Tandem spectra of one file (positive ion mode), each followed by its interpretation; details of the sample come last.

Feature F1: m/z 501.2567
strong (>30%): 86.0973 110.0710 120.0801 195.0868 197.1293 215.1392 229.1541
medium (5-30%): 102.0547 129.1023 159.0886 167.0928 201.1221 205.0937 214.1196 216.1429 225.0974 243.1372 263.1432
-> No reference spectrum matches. No formula scored well. Fragments with one fitting formula: 167.0928 C7H11N4O+, 129.1023 C6H13N2O+, 120.0801 C8H10N+, 110.0710 C5H8N3+, 102.0547 C4H8NO2+. Retention 196 s.

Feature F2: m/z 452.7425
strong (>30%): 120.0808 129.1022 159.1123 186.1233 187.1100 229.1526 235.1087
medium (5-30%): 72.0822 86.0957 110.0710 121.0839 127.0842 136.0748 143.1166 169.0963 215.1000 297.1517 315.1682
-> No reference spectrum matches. No formula scored well. Fragments with one fitting formula: 159.1123 C7H15N2O2+, 129.1022 C6H13N2O+, 120.0808 C8H10N+, 110.0710 C5H8N3+, 86.0957 C5H12N+. Retention 197 s.

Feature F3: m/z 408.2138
strong (>30%): 86.0970 [C5H12N+] 120.0802 [C8H10N+] 166.0853 [C9H12NO2+] 197.1291 [C10H17N2O2+] 215.1387 [C10H19N2O3+ (loss of C10H11NO3)]
medium (5-30%): 84.0465 102.0556 [C4H8NO2+] 103.0571 110.0704 [C5H8N3+] 121.0830 129.0638 136.0774 141.0666 [C6H9N2O2+] 152.1080 170.1162 216.1403 279.1711
weak (<5%): 143.1169 [C7H15N2O+]
-> [M+H]+ of C20H29N3O6; a weak lead is Glu-Ile-Phe, CCC(C)C(NC(=O)C(N)CCC(=O)O)C(=O)NC(Cc1ccccc1)C(=O)O or something close to it. Retention 199 s.
Ranked candidates for C20H29N3O6 [M+H]+: Glu-Leu-Phe, CC(C)CC(NC(=O)C(N)CCC(=O)O)C(=O)NC(Cc1ccccc1)C(=O)O, p=30%; Glu-Ile-Phe, CCC(C)C(NC(=O)C(N)CCC(=O)O)C(=O)NC(Cc1ccccc1)C(=O)O, p=28%; something else, p=42%

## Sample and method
Sample origin: Mus musculus
Instrument: impact
Method: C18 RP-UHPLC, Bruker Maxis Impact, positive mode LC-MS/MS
Tags: GNPS, Metabolomics, mus musculus
